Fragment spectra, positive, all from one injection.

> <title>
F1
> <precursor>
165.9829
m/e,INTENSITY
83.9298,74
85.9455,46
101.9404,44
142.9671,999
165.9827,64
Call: Reads as inorganic or metal-containing ion.

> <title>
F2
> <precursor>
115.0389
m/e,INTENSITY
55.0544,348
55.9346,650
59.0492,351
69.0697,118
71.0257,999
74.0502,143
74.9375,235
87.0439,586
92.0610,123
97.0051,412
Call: Likely formula C5H6O3 ([M+H]+, ion C5H7O3+).

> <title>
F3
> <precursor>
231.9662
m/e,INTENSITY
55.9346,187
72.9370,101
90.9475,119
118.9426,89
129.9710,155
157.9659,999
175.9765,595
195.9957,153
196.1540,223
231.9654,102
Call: Reads as inorganic or metal-containing ion.

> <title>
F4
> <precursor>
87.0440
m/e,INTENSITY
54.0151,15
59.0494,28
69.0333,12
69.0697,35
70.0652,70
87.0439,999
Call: Neutral losses: H2O to 69.0333, CO to 59.0494. Small ions: 69.0333 C4H5O+, 59.0494 C3H7O+. No formula scored well. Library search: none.

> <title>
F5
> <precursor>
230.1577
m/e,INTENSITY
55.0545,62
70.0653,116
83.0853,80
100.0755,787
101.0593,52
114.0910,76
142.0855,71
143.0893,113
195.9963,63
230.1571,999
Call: Small ions: 114.0910 C6H12NO+, 100.0755 C5H10NO+, 83.0853 C6H11+, 70.0653 C4H8N+, 55.0545 C4H7+. Formula candidates: C12H24NOS+ 0.26. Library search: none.

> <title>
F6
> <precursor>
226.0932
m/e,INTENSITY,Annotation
69.9111,60,
152.0564,999,C5H6N5O+ (C3H6O2 lost)
195.9964,51,
Call: Tentatively Acyclovir, Nc1nc(O)c2ncn(COCCO)c2n1 (C8H11N5O3, [M+H]+).
Ranked candidates for C8H11N5O3 [M+H]+: Acyclovir, Nc1nc(O)c2ncn(COCCO)c2n1: 62%; 2-amino-7-(2-hydroxyethoxymethyl)-1H-purin-6-one, Nc1nc2ncn(COCCO)c2c(=O)[nH]1: 4%; something else: 34%

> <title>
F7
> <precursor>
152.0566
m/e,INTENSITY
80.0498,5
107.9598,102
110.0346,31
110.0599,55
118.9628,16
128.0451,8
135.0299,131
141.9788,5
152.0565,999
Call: The ion is C5H6N5O+.

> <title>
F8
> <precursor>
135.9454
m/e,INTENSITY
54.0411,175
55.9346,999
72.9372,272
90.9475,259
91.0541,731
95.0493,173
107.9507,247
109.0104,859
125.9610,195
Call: Reads as inorganic or metal-containing ion.

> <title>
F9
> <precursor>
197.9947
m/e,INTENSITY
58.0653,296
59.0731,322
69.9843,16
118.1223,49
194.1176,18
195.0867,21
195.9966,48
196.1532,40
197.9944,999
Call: No formula scored well. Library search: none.

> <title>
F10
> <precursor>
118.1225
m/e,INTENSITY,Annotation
58.0654,359,C3H8N+ (C3H8O lost)
59.0733,385,
69.8814,46,
72.0809,316,C4H10N+ (C2H6O lost)
72.9373,31,
74.0966,104,C4H12N+ (C2H4O lost)
100.1121,592,C6H14N+ (H2O lost)
118.1227,999,C6H16NO+ (precursor)
Call: Likely N,N-Diethylethanolamine, CCN(CC)CCO (C6H15NO, [M+H]+).
Ranked candidates for C6H15NO [M+H]+: N,N-Diethylethanolamine, CCN(CC)CCO: 85%; something else: 15%

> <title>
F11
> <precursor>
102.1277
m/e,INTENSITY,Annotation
56.0580,13,
58.0655,81,C3H8N+ (C3H8 lost)
72.0808,44,C4H10N+ (C2H6 lost)
74.0965,205,C4H12N+ (C2H4 lost)
85.0283,9,
97.0076,10,
102.1278,999,C6H16N+ (precursor)
Call: Likely Triethylamine, CCN(CC)CC (C6H15N, [M+H]+).
Ranked candidates for C6H15N [M+H]+: Triethylamine, CCN(CC)CC: 77%; something else: 23%

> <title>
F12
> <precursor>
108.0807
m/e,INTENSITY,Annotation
67.0543,31,C5H7+ (C2H3N lost)
93.0570,16,C6H7N+•
108.0806,999,C7H10N+ (precursor)
Call: The ion is C7H10N+.

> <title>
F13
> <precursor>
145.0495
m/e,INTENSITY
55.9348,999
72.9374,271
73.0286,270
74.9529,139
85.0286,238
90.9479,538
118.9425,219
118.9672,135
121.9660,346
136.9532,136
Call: Best ion formula, uncertain: C6H9O4+. The call may need more than this one scan. Much of the strong signal is not assigned to this ion.

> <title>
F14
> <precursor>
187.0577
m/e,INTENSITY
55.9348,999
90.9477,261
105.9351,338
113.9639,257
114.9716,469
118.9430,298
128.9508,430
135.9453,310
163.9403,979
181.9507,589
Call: Best ion formula, uncertain: C6H12NaO5+. The call may need more than this one scan. Much of the strong signal is not assigned to this ion.

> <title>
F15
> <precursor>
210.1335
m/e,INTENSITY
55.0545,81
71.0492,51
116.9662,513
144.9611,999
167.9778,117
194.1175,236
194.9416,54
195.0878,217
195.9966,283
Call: No formula scored well. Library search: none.

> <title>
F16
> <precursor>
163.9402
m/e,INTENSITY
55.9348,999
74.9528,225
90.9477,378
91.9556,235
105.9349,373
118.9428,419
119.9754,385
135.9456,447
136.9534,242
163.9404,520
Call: Reads as inorganic or metal-containing ion.

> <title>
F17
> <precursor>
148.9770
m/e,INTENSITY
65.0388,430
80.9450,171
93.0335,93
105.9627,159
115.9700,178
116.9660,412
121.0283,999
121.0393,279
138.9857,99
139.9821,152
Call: No formula scored well. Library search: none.

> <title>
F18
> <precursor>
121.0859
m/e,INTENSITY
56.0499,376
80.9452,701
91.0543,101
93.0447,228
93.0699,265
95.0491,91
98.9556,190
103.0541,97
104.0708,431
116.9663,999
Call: Small ions: 56.0499 C3H6N+. No formula scored well. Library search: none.

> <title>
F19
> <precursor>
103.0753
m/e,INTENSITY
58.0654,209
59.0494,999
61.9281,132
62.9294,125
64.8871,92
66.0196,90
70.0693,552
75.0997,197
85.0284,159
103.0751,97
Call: Likely formula C5H10O2 ([M+H]+, ion C5H11O2+). Much of the strong signal is not assigned to this ion.

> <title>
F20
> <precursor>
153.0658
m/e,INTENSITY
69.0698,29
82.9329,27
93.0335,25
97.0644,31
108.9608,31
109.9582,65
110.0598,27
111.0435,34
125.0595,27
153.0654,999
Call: Best ion formula, uncertain: C7H9N2O2+.

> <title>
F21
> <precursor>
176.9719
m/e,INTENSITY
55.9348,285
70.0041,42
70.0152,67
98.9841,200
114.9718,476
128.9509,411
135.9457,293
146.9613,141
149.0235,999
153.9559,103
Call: Best ion formula, uncertain: CH7O6P2+. The call may need more than this one scan. Much of the strong signal is not assigned to this ion.

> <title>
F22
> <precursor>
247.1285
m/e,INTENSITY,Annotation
69.9825,82,
72.0808,999,C4H10N+ (C6H9NO5 lost)
84.0443,508,C4H6NO+ (C6H13NO4 lost)
118.0860,756,C5H12NO2+ (C5H7NO3 lost)
130.0497,122,C5H8NO3+ (C5H11NO2 lost)
184.0964,235,C9H14NO3+ (CH5NO2 lost)
194.1170,185,
195.9970,67,
230.1023,160,C10H16NO5+ (NH3 lost)
247.1278,220,C10H19N2O5+ (precursor)
Call: Tentatively gamma-glutamylvaline, CC(C)C(NC(=O)CCC(N)C(=O)O)C(=O)O (C10H18N2O5, [M+H]+). Likely class: Carboxylic acids and derivatives.
Ranked candidates for C10H18N2O5 [M+H]+: gamma-glutamylvaline, CC(C)C(NC(=O)CCC(N)C(=O)O)C(=O)O: 70%; 2-amino-5-[[(1S)-1-carboxybutyl]amino]-5-oxopentanoic acid, CCCC(NC(=O)CCC(N)C(=O)O)C(=O)O: 4%; something else: 26%

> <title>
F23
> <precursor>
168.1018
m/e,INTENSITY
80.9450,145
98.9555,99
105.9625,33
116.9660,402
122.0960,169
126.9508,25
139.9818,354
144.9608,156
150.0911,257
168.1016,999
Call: Best ion formula, uncertain: C9H14NO2+.

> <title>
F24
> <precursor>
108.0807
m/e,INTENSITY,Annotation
67.0543,12,C5H7+ (C2H3N lost)
70.2151,17,
93.0574,49,C6H7N+•
108.0807,999,C7H10N+ (precursor)
Call: Likely formula C7H9N ([M+H]+, ion C7H10N+).
Ranked candidates for C7H9N [M+H]+: 3-ethylpyridine, CCc1cccnc1: 37%; N-Methylaniline, CNc1ccccc1: 6%; 4-Methylaniline, Cc1ccc(N)cc1: 5%; something else: 52%

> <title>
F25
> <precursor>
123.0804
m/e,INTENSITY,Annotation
67.0545,70,C5H7+ (C3H4O lost)
79.0542,281,C6H7+ (C2H4O lost)
81.0699,150,C6H9+ (C2H2O lost)
81.9451,56,
95.0491,171,C6H7O+ (C2H4 lost)
95.0853,27,C7H11+ (CO lost)
105.0338,41,
105.0741,13,
117.9660,142,
123.0802,999,C8H11O+ (precursor)
Call: Likely formula C8H10O ([M+H]+, ion C8H11O+).
Ranked candidates for C8H10O [M+H]+: 4-Ethylphenol, CCc1ccc(O)cc1: 32%; 2-Ethylphenol, CCc1ccccc1O: 5%; 3-Ethylphenol, CCc1cccc(O)c1: 5%; something else: 58%

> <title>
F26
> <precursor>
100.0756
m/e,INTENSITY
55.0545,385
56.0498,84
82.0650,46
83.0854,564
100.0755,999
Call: The ion is C5H10NO+.

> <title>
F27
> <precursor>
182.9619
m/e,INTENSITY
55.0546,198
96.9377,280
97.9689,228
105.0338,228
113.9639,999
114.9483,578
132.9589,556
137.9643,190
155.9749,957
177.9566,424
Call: Reads as inorganic or metal-containing ion.

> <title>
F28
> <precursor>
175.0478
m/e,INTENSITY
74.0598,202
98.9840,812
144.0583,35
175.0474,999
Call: Best ion formula, uncertain: C7H8N2NaO2+.
Ranked candidates for C7H8N2O2 [M+Na]+: Amino-nitro-toluene, Cc1ccc([N+](=O)[O-])cc1N: 10%; something else: 90%

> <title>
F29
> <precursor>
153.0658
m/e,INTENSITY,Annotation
92.0492,188,C6H6N+ (CH3NO2 lost)
108.0444,61,C6H6NO+ (CH3NO lost)
136.0391,999,C7H6NO2+ (NH3 lost)
153.0655,961,C7H9N2O2+ (precursor)
Call: Likely N1-Methyl-4-pyridone-3-carboxamide, Cn1ccc(=O)c(C(N)=O)c1 (C7H8N2O2, [M+H]+).
Ranked candidates for C7H8N2O2 [M+H]+: N1-Methyl-4-pyridone-3-carboxamide, Cn1ccc(=O)c(C(N)=O)c1: 78%; something else: 22%

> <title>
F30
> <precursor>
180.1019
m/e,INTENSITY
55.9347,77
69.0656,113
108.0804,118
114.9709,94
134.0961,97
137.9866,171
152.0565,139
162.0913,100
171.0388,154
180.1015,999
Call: Likely formula C10H13NO2 ([M+H]+, ion C10H14NO2+).

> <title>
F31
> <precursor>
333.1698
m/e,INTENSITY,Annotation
125.1120,366,
136.1058,152,
137.1118,119,
171.1173,238,C13H15+ (C6H10O5 lost)
183.1169,106,C14H15+ (C5H10O5 lost)
194.1173,335,
251.1423,72,C18H19O+ (CH6O4 lost)
269.1536,301,C18H21O2+ (CH2O2 + H2O lost)
297.1481,325,C19H21O3+ (2 H2O lost)
315.1589,999,C19H23O4+ (H2O lost)
Call: Best ion formula, uncertain: C19H25O5+. The call may need more than this one scan.

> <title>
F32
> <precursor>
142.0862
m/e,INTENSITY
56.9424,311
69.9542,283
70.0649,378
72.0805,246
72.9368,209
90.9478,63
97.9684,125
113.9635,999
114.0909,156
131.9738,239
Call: Best ion formula, uncertain: C7H12NO2+. Much of the strong signal is not assigned to this ion.

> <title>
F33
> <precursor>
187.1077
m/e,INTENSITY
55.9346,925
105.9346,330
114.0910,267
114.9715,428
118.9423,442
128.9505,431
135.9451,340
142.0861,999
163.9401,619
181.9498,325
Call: Best ion formula, uncertain: C8H15N2O3+. The call may need more than this one scan. Much of the strong signal is not assigned to this ion.

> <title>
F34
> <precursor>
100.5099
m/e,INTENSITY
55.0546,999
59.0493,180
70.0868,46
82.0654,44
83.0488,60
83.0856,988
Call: No formula scored well. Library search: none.
